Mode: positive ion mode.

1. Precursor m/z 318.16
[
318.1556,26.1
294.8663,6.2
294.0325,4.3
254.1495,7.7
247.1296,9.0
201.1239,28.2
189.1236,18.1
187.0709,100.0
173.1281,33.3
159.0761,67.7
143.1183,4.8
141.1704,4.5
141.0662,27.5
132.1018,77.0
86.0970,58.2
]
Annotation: Low-mass fragments fit 159.0761 C6H11N2O3+, 86.0970 C5H12N+. Often a marker: 86.0970 (leucine or isoleucine immonium); isomers are possible. RT 1.8 min.

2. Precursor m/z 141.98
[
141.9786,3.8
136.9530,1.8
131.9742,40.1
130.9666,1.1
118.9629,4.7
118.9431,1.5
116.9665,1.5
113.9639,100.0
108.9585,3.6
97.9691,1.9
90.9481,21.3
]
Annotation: Likely inorganic or metal-containing ion. RT 1.8 min.

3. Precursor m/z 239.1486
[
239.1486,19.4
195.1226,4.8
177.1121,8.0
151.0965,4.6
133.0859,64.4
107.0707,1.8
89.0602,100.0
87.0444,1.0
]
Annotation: Low-mass fragments fit 89.0602 C4H9O2+. Often a marker: 89.0602 (polyethylene glycol unit); isomers are possible. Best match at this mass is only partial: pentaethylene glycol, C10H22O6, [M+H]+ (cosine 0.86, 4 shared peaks). RT 1.6 min.

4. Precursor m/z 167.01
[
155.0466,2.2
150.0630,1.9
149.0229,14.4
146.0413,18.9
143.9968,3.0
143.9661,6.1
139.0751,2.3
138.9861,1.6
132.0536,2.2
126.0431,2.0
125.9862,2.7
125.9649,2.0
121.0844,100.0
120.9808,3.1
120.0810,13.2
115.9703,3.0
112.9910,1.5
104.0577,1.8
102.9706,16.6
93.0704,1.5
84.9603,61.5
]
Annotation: Likely inorganic or metal-containing ion. A better scan would help confirm this. RT 1.6 min.

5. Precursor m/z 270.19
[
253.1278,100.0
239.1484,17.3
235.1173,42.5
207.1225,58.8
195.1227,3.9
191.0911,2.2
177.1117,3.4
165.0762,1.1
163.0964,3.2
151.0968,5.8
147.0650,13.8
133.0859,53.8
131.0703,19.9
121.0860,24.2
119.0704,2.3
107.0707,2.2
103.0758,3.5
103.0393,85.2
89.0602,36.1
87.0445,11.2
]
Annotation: Low-mass fragments fit 121.0860 C5H13O3+. RT 1.7 min.

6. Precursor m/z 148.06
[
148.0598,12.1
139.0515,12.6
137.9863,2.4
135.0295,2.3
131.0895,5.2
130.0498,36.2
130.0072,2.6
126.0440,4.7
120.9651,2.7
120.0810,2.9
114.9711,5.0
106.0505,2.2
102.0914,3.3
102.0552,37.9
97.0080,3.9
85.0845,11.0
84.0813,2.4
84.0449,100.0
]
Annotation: Low-mass fragments fit 130.0498 C5H8NO3+, 102.0552 C4H8NO2+, 84.0449 C4H6NO+. Often a marker: 84.0449 (glutamate or glutamine fragment); isomers are possible. RT 1.8 min.

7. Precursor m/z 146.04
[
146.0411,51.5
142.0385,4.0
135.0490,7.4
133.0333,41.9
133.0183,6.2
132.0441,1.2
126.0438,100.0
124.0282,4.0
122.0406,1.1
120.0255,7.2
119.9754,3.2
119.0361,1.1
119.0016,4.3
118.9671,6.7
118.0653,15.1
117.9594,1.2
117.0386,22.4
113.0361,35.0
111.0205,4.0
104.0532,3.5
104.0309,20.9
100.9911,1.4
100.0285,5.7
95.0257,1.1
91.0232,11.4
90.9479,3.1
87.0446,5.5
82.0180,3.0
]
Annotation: Low-mass fragments fit 87.0446 C4H7O2+. RT 1.9 min.

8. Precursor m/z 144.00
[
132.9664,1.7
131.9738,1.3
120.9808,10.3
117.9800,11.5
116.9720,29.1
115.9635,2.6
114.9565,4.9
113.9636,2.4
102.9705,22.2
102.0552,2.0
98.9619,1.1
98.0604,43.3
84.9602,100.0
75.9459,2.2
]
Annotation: Likely inorganic or metal-containing ion. RT 2.0 min.

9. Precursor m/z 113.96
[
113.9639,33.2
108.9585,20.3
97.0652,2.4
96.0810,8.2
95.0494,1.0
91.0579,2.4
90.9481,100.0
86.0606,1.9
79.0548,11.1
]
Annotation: Likely inorganic or metal-containing ion. A better scan would help confirm this. RT 1.6 min.

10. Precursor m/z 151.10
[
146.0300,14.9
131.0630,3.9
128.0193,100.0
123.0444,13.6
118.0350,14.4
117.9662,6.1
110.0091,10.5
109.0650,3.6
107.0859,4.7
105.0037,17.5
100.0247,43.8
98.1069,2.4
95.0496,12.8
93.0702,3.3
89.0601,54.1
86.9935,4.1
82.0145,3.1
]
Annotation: Low-mass fragments fit 95.0496 C6H7O+. RT 1.6 min.

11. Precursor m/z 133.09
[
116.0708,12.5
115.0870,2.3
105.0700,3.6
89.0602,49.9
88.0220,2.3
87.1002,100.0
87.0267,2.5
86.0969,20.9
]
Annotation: No confident match or formula. RT 1.6 min.

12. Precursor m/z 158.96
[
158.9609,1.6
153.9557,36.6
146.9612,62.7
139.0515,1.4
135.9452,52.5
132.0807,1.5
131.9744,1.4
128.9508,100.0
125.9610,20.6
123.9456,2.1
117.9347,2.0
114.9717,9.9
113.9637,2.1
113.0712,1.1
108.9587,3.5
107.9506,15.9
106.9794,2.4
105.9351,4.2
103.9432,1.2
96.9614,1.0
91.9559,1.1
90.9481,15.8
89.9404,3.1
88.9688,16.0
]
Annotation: Likely inorganic or metal-containing ion. RT 1.8 min.

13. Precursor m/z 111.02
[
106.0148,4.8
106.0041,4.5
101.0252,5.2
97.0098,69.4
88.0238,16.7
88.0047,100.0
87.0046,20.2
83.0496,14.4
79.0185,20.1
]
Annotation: No confident match or formula. RT 1.8 min.

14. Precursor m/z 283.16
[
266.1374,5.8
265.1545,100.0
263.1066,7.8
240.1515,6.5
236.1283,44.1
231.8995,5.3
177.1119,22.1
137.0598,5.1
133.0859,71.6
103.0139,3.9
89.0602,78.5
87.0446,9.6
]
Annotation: No confident match or formula. RT 1.7 min.

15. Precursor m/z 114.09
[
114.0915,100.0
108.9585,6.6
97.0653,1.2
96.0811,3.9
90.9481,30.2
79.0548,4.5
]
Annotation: Low-mass fragments fit 96.0811 C6H10N+. RT 1.8 min.

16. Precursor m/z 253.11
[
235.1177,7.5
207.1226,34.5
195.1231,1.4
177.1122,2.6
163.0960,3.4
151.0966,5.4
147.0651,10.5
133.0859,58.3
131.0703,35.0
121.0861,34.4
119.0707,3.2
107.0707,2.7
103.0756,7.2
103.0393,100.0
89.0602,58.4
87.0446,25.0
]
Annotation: Low-mass fragments fit 121.0861 C5H13O3+, 103.0393 C4H7O3+, 89.0602 C4H9O2+, 87.0446 C4H7O2+. Often a marker: 89.0602 (polyethylene glycol unit); isomers are possible. RT 1.9 min.

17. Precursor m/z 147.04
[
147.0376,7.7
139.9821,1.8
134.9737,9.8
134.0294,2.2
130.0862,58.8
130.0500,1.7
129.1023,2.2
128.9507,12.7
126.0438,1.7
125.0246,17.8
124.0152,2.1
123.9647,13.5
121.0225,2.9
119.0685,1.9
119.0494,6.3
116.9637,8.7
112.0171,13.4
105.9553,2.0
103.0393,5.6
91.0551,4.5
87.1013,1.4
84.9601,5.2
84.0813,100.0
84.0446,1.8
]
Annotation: Low-mass fragments fit 103.0393 C4H7O3+. RT 1.8 min.

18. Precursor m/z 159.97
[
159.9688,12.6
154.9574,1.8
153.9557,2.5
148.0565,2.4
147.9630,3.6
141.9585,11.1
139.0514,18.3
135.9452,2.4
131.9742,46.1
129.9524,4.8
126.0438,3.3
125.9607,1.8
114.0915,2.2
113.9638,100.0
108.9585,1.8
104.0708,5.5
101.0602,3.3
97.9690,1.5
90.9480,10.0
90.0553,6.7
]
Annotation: Likely inorganic or metal-containing ion. RT 1.7 min.

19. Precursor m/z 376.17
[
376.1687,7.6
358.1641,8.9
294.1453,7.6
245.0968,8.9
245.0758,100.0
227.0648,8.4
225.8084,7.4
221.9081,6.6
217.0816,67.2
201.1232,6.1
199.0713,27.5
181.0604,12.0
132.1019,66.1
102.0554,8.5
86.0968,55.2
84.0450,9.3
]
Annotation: Low-mass fragments fit 102.0554 C4H8NO2+, 86.0968 C5H12N+, 84.0450 C4H6NO+. Often a marker: 86.0968 (leucine or isoleucine immonium); isomers are possible. RT 1.8 min.

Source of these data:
Species: Homo sapiens
MS platform: Q Exactive
This injection: method: Q Exactive; material: feces
Title: AMG SeedGrant
